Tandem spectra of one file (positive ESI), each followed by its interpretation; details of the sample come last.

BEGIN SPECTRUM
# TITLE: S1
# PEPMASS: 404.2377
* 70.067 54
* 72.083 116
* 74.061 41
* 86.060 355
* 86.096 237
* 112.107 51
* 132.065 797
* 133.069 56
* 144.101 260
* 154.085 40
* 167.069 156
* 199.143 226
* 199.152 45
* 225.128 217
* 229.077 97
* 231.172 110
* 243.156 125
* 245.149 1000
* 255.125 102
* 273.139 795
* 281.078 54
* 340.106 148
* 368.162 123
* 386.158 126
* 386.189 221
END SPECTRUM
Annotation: Low-mass fragments fit 132.065 C5H10NO3+, 86.096 C5H12N+, 86.060 C4H8NO+. Retention time: 11.8 min.

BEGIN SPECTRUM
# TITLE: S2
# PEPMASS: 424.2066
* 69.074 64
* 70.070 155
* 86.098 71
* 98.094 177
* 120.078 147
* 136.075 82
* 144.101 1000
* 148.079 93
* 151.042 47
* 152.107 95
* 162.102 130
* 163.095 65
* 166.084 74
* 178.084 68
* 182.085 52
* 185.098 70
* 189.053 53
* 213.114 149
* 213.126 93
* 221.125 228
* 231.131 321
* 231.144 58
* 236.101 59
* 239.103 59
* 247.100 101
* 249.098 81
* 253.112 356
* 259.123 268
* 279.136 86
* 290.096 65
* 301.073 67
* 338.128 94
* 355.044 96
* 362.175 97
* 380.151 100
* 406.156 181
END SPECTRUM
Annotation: Best ion formula, uncertain: C20H30N3O7+. This ion alone may not settle the call. Estimated probability 0.66. Retention time: 11.8 min.
Annotated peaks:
- 136.075: C8H10NO+
- 144.101: C7H14NO2+
- 152.107: C9H14NO+
- 162.102: C9H12N3+
- 185.098: C13H13O+
- 213.114: C11H17O4+
- 239.103: C11H15N2O4+ (C9H15NO3 lost)
- 249.098: C10H17O7+ (C10H13N3 lost)
- 259.123: C18H15N2+ (C2H15NO7 lost)

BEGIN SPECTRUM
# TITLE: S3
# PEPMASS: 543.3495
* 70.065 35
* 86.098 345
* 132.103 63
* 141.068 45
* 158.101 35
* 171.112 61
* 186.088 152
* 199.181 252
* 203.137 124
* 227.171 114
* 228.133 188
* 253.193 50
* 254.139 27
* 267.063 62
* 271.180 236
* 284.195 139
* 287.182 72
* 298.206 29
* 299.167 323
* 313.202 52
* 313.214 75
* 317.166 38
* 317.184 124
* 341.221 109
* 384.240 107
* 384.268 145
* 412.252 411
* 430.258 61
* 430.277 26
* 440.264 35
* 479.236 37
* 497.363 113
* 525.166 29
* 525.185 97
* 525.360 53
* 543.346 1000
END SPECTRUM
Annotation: Low-mass fragments fit 132.103 C6H14NO2+, 70.065 C4H8N+. Retention time: 11.8 min.

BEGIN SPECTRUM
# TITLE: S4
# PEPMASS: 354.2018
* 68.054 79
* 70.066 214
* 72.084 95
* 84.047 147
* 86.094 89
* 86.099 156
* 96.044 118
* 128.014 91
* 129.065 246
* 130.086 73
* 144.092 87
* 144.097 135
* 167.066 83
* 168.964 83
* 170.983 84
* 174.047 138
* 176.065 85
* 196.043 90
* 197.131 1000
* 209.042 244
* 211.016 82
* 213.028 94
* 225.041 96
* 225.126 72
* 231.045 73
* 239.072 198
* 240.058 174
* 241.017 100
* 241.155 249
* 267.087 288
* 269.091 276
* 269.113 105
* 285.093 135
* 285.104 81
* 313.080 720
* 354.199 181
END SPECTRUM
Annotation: Best ion formula, uncertain: C17H28N3O5+. This ion alone may not settle the call. Retention time: 11.8 min.

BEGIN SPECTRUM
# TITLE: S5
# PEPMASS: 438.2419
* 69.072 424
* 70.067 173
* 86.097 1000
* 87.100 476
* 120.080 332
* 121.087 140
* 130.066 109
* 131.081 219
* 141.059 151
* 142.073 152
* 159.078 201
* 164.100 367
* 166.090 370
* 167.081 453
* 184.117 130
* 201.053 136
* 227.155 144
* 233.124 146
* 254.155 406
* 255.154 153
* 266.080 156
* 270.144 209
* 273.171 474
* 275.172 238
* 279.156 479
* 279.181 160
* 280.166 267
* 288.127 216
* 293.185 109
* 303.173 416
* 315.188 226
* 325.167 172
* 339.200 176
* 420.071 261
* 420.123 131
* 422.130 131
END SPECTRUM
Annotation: Low-mass fragments fit 130.066 C9H8N+, 121.087 C5H13O3+, 86.097 C5H12N+. Retention time: 11.8 min.

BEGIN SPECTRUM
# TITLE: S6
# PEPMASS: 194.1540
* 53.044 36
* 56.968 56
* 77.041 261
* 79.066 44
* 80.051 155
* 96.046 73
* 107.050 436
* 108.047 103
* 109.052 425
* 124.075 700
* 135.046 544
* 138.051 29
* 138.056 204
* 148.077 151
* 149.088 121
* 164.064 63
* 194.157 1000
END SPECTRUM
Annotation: Low-mass fragments fit 80.051 C5H6N+. Retention time: 11.8 min.

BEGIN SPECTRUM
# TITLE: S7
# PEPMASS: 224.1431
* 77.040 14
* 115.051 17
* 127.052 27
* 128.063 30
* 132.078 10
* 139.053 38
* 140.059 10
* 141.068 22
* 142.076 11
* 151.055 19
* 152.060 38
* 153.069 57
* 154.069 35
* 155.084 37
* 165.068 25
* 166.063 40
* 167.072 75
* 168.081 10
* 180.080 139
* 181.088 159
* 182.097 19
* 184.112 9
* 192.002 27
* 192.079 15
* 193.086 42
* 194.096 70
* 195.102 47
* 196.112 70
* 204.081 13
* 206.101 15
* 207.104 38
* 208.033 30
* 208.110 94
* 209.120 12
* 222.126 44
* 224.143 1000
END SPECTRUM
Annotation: Ion C16H18N+, likely [M+H]+ of C16H17N; structure open. Retention time: 11.8 min.

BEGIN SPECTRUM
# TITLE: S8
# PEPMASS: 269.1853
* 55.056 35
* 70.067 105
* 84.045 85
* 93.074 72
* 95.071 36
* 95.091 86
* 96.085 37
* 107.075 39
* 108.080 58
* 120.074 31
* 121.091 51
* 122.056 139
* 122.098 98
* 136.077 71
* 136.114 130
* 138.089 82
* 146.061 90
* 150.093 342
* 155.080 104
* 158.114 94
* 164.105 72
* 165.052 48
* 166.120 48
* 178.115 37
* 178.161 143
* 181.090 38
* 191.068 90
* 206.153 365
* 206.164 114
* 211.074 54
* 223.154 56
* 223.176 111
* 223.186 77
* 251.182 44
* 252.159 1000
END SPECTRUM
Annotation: Neutral losses: NH3 to 252.159. Low-mass fragments fit 84.045 C4H6NO+. Retention time: 11.8 min.

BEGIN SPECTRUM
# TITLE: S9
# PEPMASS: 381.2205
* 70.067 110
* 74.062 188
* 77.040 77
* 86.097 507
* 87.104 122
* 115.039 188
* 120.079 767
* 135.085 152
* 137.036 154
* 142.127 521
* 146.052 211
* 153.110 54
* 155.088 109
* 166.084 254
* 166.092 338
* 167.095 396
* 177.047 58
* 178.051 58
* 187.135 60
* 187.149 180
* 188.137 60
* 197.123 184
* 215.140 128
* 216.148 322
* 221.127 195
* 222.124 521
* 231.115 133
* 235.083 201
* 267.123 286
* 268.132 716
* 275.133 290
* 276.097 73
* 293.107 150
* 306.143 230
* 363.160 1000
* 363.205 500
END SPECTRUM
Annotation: Composition C19H30N3O5+; not identified further. The selected precursor is its M+1 isotope peak. Retention time: 11.8 min.

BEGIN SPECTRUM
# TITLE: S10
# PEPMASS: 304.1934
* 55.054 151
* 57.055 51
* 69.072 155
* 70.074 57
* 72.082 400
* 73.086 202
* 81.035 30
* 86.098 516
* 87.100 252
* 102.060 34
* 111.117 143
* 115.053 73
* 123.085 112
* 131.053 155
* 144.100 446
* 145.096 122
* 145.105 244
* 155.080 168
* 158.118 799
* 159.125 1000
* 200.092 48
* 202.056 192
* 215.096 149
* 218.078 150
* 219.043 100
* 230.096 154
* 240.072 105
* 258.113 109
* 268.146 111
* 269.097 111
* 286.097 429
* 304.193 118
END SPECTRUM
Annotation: Composition C14H27N2O5+; not identified further. The selected precursor is its M+1 isotope peak. Retention time: 11.8 min.

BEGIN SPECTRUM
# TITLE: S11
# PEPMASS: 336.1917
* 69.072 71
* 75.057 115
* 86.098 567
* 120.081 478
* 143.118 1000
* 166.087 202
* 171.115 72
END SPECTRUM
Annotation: Tentatively Gly-Leu-Phe, CC(C)CC(NC(=O)CN)C(=O)NC(Cc1ccccc1)C(=O)O or a related isomer (C17H25N3O4, [M+H]+). Estimated probability 0.52. Retention time: 11.8 min.
Annotated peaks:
- 120.081: C8H10N+
- 143.118: C7H15N2O+ (C10H11NO3 lost)
- 166.087: C9H12NO2+ (C8H14N2O2 lost)
Possible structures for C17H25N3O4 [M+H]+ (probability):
- Gly-Ile-Phe, CCC(C)C(NC(=O)CN)C(=O)NC(Cc1ccccc1)C(=O)O 0.22
- Gly-Leu-Phe, CC(C)CC(NC(=O)CN)C(=O)NC(Cc1ccccc1)C(=O)O 0.19
- none of these 0.59

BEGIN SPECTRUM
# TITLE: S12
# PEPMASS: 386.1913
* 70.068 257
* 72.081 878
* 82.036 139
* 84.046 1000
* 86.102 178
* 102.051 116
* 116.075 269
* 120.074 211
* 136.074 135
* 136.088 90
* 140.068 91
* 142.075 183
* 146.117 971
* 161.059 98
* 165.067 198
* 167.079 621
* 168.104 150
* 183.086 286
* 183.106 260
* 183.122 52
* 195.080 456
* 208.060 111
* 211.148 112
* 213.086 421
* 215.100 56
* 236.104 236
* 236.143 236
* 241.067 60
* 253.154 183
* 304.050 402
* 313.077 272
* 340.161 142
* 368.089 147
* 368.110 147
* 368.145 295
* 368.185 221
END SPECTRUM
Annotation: Best ion formula, uncertain: C17H28N3O7+. Estimated probability 0.57. Retention time: 11.9 min.
Annotated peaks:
- 72.081: C4H10N+
- 146.117: C7H16NO2+
- 161.059: C10H9O2+
- 165.067: C8H9N2O2+
- 183.086: C6H15O6+
- 195.080: C14H11O+ (C3H17N3O6 lost)
- 208.060: C10H10NO4+ (C7H18N2O3 lost)
- 211.148: C16H19+ (CH9N3O7 lost)
- 213.086: C9H13N2O4+ (C8H15NO3 lost)
- 236.104: C11H14N3O3+ (C6H14O4 lost)
- 253.154: C13H21N2O3+ (C4H7NO4 lost)

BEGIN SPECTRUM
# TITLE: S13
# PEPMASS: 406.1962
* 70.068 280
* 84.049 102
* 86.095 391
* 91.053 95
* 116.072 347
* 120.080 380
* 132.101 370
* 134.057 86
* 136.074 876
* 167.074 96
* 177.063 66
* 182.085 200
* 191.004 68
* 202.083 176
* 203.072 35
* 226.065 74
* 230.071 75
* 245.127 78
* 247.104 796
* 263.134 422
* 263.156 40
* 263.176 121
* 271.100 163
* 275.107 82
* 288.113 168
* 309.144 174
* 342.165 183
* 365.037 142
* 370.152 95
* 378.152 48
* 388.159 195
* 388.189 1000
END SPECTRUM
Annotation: Best ion formula, uncertain: C20H28N3O6+. Estimated probability 0.78. Retention time: 11.9 min.
Annotated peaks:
- 116.072: C5H10NO2+
- 120.080: C8H10N+
- 132.101: C6H14NO2+
- 134.057: C3H8N3O3+
- 202.083: C7H12N3O4+
- 245.127: C14H17N2O2+ (C6H11NO4 lost)
- 263.156: C18H19N2+ (C2H9NO6 lost)
- 263.176: C15H23N2O2+ (C5H5NO4 lost)
- 275.107: C19H15O2+ (CH13N3O4 lost)
- 288.113: C18H14N3O+ (C2H14O5 lost)
- 309.144: C15H21N2O5+ (C5H7NO lost)
- 342.165: C15H24N3O6+ (C5H4 lost)
- 388.189: C20H26N3O5+ (H2O lost)

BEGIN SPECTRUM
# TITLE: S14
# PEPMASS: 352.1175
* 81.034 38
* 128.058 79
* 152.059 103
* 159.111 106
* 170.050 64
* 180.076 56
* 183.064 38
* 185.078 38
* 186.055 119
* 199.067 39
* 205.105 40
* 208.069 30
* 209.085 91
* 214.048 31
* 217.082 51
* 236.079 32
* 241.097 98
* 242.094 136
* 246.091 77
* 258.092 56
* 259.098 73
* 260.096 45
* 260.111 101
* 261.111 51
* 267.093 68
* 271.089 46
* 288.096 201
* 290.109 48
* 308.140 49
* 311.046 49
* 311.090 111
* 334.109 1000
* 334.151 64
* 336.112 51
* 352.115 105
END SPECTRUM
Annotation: Best ion formula, uncertain: C20H18NO5+. Estimated probability 0.80. Retention time: 11.9 min.
Annotated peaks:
- 186.055: C11H8NO2+ (C9H10O3 lost)
- 246.091: C17H12NO+ (C3H6O4 lost)
- 258.092: C18H12NO+ (C2H6O4 lost)
- 259.098: C15H15O4+ (C5H3NO lost)
- 311.090: C18H15O5+ (C2H3N lost)
- 334.109: C20H16NO4+ (H2O lost)
- 352.115: C20H18NO5+ precursor

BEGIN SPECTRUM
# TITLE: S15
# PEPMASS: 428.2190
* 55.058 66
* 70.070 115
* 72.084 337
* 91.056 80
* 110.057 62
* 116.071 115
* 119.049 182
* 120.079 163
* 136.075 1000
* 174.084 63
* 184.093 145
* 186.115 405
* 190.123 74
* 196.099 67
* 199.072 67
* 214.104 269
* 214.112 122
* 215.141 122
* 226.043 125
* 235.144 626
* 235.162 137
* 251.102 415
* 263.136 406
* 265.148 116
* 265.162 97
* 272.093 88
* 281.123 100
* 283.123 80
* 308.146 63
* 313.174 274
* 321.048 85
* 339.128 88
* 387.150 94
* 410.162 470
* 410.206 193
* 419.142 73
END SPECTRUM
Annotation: Best ion formula, uncertain: C23H30N3O5+. Estimated probability 0.57. Retention time: 11.9 min.
Annotated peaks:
- 116.071: C5H10NO2+
- 119.049: C8H7O+
- 136.075: C8H10NO+
- 184.093: C4H14N3O5+
- 190.123: C12H16NO+
- 199.072: C8H11N2O4+
- 215.141: C10H19N2O3+
- 235.144: C13H19N2O2+ (C10H11NO3 lost)
- 251.102: C12H15N2O4+ (C11H15NO lost)
- 272.093: C15H14NO4+ (C8H16N2O lost)
- 283.123: C20H15N2+ (C3H15NO5 lost)
- 313.174: C15H25N2O5+ (C8H5N lost)
- 410.206: C23H28N3O4+ (H2O lost)
Possible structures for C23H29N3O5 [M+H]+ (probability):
- Tyr-Val-Phe, CC(C)C(NC(=O)C(N)Cc1ccc(O)cc1)C(=O)NC(Cc1ccccc1)C(=O)O 0.22
- Phe-Tyr-Val, CC(C)C(NC(=O)C(Cc1ccc(O)cc1)NC(=O)C(N)Cc1ccccc1)C(=O)O 0.05
- Val-Tyr-Phe, CC(C)C(N)C(=O)NC(Cc1ccc(O)cc1)C(=O)NC(Cc1ccccc1)C(=O)O 0.04
- Tyr-Phe-Val, CC(C)C(NC(=O)C(Cc1ccccc1)NC(=O)C(N)Cc1ccc(O)cc1)C(=O)O 0.04
- none of these 0.65

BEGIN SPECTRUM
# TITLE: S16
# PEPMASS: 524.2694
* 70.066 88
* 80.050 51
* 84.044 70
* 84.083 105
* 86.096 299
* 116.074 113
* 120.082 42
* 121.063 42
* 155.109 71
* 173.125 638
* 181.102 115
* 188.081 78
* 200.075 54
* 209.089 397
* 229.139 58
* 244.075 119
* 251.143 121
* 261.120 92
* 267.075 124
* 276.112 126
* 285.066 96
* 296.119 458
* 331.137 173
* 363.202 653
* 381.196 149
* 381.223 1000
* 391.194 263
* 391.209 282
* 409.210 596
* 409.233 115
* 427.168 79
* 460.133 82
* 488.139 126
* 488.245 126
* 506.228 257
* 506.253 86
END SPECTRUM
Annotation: Low-mass fragments fit 86.096 C5H12N+, 80.050 C5H6N+, 70.066 C4H8N+. Retention time: 11.9 min.

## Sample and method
Source given for the study: vinegar
Acquired on: Agilent 5977B,  TripleTOF5600
Material: commercial vinegar
Data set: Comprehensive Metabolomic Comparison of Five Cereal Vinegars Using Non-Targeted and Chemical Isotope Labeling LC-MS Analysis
Tags: GC-MS, LC-MS
